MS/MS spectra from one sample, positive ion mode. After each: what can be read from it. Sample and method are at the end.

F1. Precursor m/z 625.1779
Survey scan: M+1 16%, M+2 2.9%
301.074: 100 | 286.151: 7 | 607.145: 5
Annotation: Ion formula probably C28H33O16+. This scan alone may not settle the call. Retention time: 2073 s. Energy setting: 35.

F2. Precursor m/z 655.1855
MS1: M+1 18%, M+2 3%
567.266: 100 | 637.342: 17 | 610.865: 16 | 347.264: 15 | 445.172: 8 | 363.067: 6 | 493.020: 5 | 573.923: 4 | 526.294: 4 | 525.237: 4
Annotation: Ion formula probably C29H35O17+. Much of the strong signal is not assigned to this ion. Retention time: 1972 s. Energy setting: 35.

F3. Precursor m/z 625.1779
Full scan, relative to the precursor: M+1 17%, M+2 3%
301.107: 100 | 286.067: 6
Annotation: Ion formula probably C28H33O16+. This scan alone may not settle the call. Confidence 0.69. Retention time: 2068 s. Energy setting: 35.
Peaks: 301.107 C17H17O5+

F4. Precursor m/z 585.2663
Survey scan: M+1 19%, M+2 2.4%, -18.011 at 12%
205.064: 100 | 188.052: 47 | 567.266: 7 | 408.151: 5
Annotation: Formula: undetermined. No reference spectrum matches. Retention time: 2016 s. Energy setting: 35.

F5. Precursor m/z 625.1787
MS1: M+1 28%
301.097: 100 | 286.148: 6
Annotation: Ion formula probably C28H33O16+. This scan alone may not settle the call. Much of the strong signal is not assigned to this ion. Retention time: 2045 s. Energy setting: 35.

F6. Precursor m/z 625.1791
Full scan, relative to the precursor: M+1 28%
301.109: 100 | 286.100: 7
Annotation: Ion formula probably C28H33O16+. This scan alone may not settle the call. Retention time: 2046 s. Energy setting: 35.

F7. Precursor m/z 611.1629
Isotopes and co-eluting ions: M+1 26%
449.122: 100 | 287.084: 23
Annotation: Tentatively Cyanidin-3,5-di-O-glucoside, [O-]c1cc(-c2[o+]c3cc(O)cc(OC4OC(CO)C(O)C(O)C4O)c3cc2OC2OC(CO)C(O)C(O)C2O)ccc1O or a related isomer (C27H31O16, [M]+). This scan alone may not settle the call. Confidence 0.60. Retention time: 2152 s. Energy setting: 35.
Peaks: 449.122 C25H21O8+
Ranked candidates: Cyanidin-3,5-di-O-glucoside, [O-]c1cc(-c2[o+]c3cc(O)cc(OC4OC(CO)C(O)C(O)C4O)c3cc2OC2OC(CO)C(O)C(O)C2O)ccc1O as [M]+, p=15%; kaempferol 3,7-di-O-glucoside, O=c1c(OC2OC(CO)C(O)C(O)C2O)c(-c2ccc(O)cc2)oc2cc(OC3OC(CO)C(O)C(O)C3O)cc(O)c12 as [M+H]+, p=8%; Luteolin-7,3'-di-O-glucoside, O=c1cc(-c2ccc(O)c(OC3OC(CO)C(O)C(O)C3O)c2)oc2cc(OC3OC(CO)C(O)C(O)C3O)cc(O)c12 as [M+H]+, p=4%; other, p=73%

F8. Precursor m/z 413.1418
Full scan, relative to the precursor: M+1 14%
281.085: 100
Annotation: Tentatively N6-Threonylcarbamoyladenosine, CC(O)C(NC(=O)Nc1ncnc2c1ncn2C1OC(CO)C(O)C1O)C(=O)O (C15H20N6O8, [M+H]+). This scan alone may not settle the call. Confidence 0.61. Retention time: 1943 s. Energy setting: 35.
Peaks: 281.085 C6H13N6O7+
Ranked candidates for C15H20N6O8 [M+H]+: N6-Threonylcarbamoyladenosine, CC(O)C(NC(=O)Nc1ncnc2c1ncn2C1OC(CO)C(O)C1O)C(=O)O, p=61%; other, p=39%

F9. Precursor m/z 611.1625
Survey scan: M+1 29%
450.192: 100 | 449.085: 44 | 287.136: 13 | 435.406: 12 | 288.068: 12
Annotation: Composition C27H31O16+; not identified further. This scan alone may not settle the call. Retention time: 2157 s. Energy setting: 35.

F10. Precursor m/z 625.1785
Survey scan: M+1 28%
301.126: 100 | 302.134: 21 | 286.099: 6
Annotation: Ion formula probably C28H33O16+. This scan alone may not settle the call. Retention time: 2049 s. Energy setting: 35.

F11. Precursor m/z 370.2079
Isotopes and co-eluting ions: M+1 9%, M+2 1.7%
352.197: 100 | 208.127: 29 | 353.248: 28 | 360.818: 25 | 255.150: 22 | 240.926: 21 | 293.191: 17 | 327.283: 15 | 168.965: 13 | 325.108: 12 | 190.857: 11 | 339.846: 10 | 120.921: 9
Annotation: Losses from the precursor: H2O to 352.197. Candidate ion formulas, none certain: C15H32NO9+ (score 0.20, explains 17%). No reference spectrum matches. Retention time: 2086 s. Energy setting: 35.

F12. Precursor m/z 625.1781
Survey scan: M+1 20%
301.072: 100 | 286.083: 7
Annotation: Ion formula probably C28H33O16+. This scan alone may not settle the call. Confidence 0.85. Retention time: 2071 s. Energy setting: 35.
Peaks: 301.072 C16H13O6+
Ranked candidates: Peonidin-3,5-O-di-beta-glucoside, COc1cc(-c2[o+]c3cc(O)cc(OC4OC(CO)C(O)C(O)C4O)c3cc2OC2OC(CO)C(O)C(O)C2O)ccc1O as [M]+, p=15%; COc1cc(-c2[o+]c3cc(O)cc(O)c3cc2OC2OC(CO)C(O)C(O)C2OC2OC(CO)C(O)C(O)C2O)ccc1O as [M]+, p=4%; COc1cc(-c2[o+]c3cc(O)cc(O)c3cc2OC2OC(CO)C(OC3OC(CO)C(O)C(O)C3O)C(O)C2O)ccc1O as [M]+, p=3%; COc1cc(-c2[o+]c3cc(O)cc(O)c3cc2OC2OC(COC3OC(CO)C(O)C(O)C3O)C(O)C(O)C2O)ccc1O as [M]+, p=3%; COc1cc(O)c2c(=O)cc(-c3ccc(OC4OC(COC5OC(CO)C(O)C(O)C5O)C(O)C(O)C4O)c(O)c3)oc2c1 as [M+H]+, p=3%; other, p=72%

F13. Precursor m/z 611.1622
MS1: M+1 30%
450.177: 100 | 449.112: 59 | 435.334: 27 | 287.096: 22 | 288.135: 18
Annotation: Composition C27H31O16+; not identified further. This scan alone may not settle the call. Much of the strong signal is not assigned to this ion. Retention time: 2158 s. Energy setting: 35.

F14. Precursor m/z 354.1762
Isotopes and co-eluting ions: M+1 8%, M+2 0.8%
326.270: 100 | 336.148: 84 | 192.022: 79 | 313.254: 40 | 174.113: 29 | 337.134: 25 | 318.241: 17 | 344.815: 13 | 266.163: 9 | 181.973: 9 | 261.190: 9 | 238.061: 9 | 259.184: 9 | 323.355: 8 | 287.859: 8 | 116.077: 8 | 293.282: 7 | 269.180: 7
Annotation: Losses from the precursor: C6H12O6 to 174.113. Formula: undetermined. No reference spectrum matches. Retention time: 1972 s. Energy setting: 35.

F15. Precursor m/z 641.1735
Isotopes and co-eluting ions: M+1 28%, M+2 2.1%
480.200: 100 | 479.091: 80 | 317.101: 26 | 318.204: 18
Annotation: Candidate ion formulas, none certain: C32H30N2NaO11+ (score 0.38, explains 100%). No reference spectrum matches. Retention time: 2159 s. Energy setting: 35.

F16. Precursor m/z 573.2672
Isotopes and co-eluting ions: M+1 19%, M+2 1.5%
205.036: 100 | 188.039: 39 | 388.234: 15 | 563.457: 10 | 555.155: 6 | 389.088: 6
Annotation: Candidate ion formulas, none certain: C25H42N4O9P+ (score 0.57, explains 64%). Top candidate: [M+H]+ of C25H41N4O9P. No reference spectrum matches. Retention time: 2028 s. Energy setting: 35.

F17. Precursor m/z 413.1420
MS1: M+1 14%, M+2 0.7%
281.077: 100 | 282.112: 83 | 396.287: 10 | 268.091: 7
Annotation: Tentatively N6-Threonylcarbamoyladenosine, CC(O)C(NC(=O)Nc1ncnc2c1ncn2C1OC(CO)C(O)C1O)C(=O)O (C15H20N6O8, [M+H]+). This scan alone may not settle the call. Confidence 0.61. Retention time: 1952 s. Energy setting: 35.
Peaks: 281.077 C12H13N2O6+
Ranked candidates for C15H20N6O8 [M+H]+: N6-Threonylcarbamoyladenosine, CC(O)C(NC(=O)Nc1ncnc2c1ncn2C1OC(CO)C(O)C1O)C(=O)O, p=61%; other, p=39%

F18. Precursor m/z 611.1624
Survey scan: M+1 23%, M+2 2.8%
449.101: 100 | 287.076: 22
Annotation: Ion formula probably C27H31O16+. This scan alone may not settle the call. Much of the strong signal is not assigned to this ion. Retention time: 2150 s. Energy setting: 35.

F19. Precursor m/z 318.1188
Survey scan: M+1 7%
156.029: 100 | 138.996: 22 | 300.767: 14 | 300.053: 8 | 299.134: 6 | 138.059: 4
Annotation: Candidate ion formulas, none certain: C13H20NO8+ (score 0.11, explains 34%). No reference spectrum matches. Retention time: 2073 s. Energy setting: 35.

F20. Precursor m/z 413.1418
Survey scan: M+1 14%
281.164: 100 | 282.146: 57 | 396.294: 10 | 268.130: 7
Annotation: Ion formula probably C15H21N6O8+. This scan alone may not settle the call. Retention time: 1947 s. Energy setting: 35.

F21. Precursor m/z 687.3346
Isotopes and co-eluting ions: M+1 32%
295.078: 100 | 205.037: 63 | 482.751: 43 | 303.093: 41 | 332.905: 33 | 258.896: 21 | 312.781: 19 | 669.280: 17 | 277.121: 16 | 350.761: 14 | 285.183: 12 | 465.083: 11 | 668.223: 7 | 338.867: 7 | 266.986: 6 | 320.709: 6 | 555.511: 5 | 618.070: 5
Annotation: Ion formula probably C35H52NaO12+. Much of the strong signal is not assigned to this ion. Retention time: 2013 s. Energy setting: 35.

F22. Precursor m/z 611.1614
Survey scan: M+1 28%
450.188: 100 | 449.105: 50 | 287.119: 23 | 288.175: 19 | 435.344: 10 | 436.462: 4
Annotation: Ion formula probably C27H31O16+. This scan alone may not settle the call. Retention time: 2155 s. Energy setting: 35.

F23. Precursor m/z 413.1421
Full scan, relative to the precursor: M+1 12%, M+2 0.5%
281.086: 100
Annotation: Tentatively N6-Threonylcarbamoyladenosine, CC(O)C(NC(=O)Nc1ncnc2c1ncn2C1OC(CO)C(O)C1O)C(=O)O (C15H20N6O8, [M+H]+). This scan alone may not settle the call. Confidence 0.61. Retention time: 1941 s. Energy setting: 35.
Ranked candidates for C15H20N6O8 [M+H]+: N6-Threonylcarbamoyladenosine, CC(O)C(NC(=O)Nc1ncnc2c1ncn2C1OC(CO)C(O)C1O)C(=O)O, p=61%; other, p=39%

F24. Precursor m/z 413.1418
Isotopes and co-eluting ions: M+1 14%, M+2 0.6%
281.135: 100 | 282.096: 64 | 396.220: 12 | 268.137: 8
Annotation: Ion formula probably C15H21N6O8+. This scan alone may not settle the call. Retention time: 1949 s. Energy setting: 35.

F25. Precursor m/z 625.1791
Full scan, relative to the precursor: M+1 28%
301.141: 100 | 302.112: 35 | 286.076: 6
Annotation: Ion formula probably C28H33O16+. This scan alone may not settle the call. Retention time: 2047 s. Energy setting: 35.

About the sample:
Listed for the study as a whole: Petroselinum crispum, blank sample
MS platform: LTQ-FT (Thermo Fisher Scientific)
Sample: tissue: shoot; cultivar: Paramount; treatment: cultivation shelf grown, 34S labeled; organism: Petroselinum crispum
Dataset: LC-MS analysis of parsley
Accession: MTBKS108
